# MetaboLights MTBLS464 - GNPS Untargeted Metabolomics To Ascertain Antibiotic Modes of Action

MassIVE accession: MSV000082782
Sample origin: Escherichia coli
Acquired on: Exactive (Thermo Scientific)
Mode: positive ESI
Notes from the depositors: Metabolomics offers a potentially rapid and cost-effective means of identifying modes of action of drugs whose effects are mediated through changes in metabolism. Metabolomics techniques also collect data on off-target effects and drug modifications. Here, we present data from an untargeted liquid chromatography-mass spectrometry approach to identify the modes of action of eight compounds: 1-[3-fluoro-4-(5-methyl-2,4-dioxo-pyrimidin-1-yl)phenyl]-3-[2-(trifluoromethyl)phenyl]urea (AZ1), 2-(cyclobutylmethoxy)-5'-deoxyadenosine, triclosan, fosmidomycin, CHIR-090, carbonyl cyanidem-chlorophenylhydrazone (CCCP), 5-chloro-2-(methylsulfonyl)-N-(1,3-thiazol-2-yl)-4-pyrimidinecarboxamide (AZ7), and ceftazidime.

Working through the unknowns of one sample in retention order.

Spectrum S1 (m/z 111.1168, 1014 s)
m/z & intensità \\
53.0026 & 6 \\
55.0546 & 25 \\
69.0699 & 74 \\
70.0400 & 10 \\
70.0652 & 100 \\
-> Neutral losses: C3H6 to 69.0699, C4H8 to 55.0546. Low-mass fragments fit 69.0699 C5H9+, 55.0546 C4H7+. No confident formula. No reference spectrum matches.

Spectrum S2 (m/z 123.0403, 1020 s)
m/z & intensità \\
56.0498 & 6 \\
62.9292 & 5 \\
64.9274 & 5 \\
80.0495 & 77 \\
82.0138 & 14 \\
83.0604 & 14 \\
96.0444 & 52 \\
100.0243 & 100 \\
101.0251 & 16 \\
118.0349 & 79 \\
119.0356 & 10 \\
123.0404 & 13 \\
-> Low-mass fragments fit 56.0498 C3H6N+. No confident formula. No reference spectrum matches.

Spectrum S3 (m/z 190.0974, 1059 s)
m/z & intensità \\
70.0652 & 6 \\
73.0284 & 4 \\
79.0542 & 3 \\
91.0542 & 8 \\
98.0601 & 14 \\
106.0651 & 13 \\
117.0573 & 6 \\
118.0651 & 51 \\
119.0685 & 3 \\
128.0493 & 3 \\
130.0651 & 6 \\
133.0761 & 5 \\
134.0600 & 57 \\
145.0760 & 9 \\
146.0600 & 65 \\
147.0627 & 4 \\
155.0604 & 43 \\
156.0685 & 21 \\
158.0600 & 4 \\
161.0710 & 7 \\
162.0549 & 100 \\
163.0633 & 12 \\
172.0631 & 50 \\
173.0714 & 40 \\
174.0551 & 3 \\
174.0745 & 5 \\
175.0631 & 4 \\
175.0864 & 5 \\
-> Tentative composition C10H12N3O+.
Annotated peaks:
  173.0714 C10H9N2O+
  172.0631 C10H8N2O+•
  161.0710 C9H9N2O+
  156.0685 C10H8N2+•
  155.0604 C10H7N2+
  146.0600 C9H8NO+
  145.0760 C9H9N2+
  134.0600 C8H8NO+
  133.0761 C8H9N2+
  130.0651 C9H8N+
  118.0651 C8H8N+
  106.0651 C7H8N+
  98.0601 C5H8NO+
  91.0542 C7H7+
  70.0652 C4H8N+

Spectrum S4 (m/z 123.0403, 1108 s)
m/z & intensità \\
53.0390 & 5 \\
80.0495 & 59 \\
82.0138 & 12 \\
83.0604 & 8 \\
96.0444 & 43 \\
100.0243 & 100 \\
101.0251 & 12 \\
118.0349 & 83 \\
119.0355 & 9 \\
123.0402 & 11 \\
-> Reads as magnesium adduct ion (MgC4H7N2O+).

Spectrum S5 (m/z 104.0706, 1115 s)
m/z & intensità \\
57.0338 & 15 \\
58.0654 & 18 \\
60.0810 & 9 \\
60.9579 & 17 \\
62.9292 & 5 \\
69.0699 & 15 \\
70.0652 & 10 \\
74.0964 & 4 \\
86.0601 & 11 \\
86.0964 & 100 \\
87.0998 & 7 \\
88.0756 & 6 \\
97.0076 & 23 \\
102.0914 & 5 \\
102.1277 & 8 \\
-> Likely formula C4H9NO2 ([M+H]+, ion C4H10NO2+). Much of the strong signal is not assigned to this ion.

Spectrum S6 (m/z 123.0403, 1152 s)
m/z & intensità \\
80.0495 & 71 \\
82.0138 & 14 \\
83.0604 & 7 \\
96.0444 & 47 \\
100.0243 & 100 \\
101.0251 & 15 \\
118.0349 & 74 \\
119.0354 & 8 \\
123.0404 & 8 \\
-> Reads as magnesium adduct ion (MgC4H7N2O+). This scan alone may not settle the call.

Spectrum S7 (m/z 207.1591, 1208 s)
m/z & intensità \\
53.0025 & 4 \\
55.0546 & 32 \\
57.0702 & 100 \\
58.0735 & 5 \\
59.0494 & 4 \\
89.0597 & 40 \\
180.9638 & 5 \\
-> [M+H]+ of C10H22O4; best candidate, uncertain: Triethylene glycol monobutyl ether, CCCCOCCOCCOCCO.
Annotated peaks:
  89.0597 C4H9O2+
  57.0702 C4H9+
  55.0546 C4H7+
  53.0025 C3HO+
Chance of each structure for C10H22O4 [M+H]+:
  Triethylene glycol monobutyl ether, CCCCOCCOCCOCCO 0.58
  something else 0.42

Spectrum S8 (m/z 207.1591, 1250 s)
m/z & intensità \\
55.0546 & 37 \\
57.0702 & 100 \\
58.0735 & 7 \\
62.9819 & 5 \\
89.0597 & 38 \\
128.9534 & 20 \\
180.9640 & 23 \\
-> [M+H]+ of C10H22O4; best candidate, uncertain: Triethylene glycol monobutyl ether, CCCCOCCOCCOCCO. Class: Organooxygen compounds.
Annotated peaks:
  89.0597 C4H9O2+
  57.0702 C4H9+
  55.0546 C4H7+
Chance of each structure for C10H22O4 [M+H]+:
  Triethylene glycol monobutyl ether, CCCCOCCOCCOCCO 0.56
  something else 0.44

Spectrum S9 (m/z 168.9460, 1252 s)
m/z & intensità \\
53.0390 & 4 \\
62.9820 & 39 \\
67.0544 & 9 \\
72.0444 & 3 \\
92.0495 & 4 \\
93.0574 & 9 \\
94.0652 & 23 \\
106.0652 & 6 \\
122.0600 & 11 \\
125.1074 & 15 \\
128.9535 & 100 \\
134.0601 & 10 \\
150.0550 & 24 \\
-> No confident formula. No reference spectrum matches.

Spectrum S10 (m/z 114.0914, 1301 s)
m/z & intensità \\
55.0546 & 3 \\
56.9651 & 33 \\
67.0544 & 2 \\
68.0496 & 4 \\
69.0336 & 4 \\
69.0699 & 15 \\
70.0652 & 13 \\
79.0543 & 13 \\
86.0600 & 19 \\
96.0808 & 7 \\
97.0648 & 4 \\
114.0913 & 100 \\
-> Ion formula C6H12NO+; adduct and structure open.
Annotated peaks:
  114.0913 C6H12NO+ precursor
  97.0648 C6H9O+
  96.0808 C6H10N+
  86.0600 C4H8NO+
  79.0543 C6H7+
  70.0652 C4H8N+
  69.0699 C5H9+
  69.0336 C4H5O+
  68.0496 C4H6N+
  67.0544 C5H7+
  55.0546 C4H7+
Chance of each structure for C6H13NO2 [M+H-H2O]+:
  Aminocaproic acid, NCCCCCC(=O)O 0.12
  5-amino-3-methylpentanoic acid, CC(CCN)CC(=O)O 0.03
  something else 0.85

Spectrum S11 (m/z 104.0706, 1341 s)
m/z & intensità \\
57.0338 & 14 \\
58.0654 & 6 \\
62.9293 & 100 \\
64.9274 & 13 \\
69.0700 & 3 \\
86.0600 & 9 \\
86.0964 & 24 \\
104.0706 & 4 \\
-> Ion formula C4H10NO2+; adduct and structure open. Much of the strong signal is not assigned to this ion.

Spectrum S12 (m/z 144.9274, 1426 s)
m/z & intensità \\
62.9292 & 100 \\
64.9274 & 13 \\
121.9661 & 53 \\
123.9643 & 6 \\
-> Reads as inorganic or metal-containing ion.

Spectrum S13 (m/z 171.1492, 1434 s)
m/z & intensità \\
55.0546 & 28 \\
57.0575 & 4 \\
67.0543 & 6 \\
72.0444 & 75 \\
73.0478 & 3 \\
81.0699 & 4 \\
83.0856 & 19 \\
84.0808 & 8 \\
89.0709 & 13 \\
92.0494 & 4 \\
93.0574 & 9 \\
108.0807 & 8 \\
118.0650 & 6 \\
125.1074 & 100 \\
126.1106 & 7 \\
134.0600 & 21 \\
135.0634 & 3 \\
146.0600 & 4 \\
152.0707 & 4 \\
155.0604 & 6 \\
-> Likely formula C9H18N2O ([M+H]+, ion C9H19N2O+).
Annotated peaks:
  125.1074 C7H13N2+
  108.0807 C7H10N+
  89.0709 C3H9N2O+
  84.0808 C5H10N+
  83.0856 C6H11+
  72.0444 C3H6NO+
  67.0543 C5H7+
  55.0546 C4H7+
